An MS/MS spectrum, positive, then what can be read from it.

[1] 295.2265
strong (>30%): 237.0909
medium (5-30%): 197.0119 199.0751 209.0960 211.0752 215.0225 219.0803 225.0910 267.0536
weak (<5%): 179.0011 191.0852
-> Composition C18H31O3+; not identified further. This scan alone may not settle the call. Much of the strong signal is not assigned to this ion. RT = 205 s

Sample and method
Source given for the study: environmental samples
Mass spectrometer: Q Exactive
Preparation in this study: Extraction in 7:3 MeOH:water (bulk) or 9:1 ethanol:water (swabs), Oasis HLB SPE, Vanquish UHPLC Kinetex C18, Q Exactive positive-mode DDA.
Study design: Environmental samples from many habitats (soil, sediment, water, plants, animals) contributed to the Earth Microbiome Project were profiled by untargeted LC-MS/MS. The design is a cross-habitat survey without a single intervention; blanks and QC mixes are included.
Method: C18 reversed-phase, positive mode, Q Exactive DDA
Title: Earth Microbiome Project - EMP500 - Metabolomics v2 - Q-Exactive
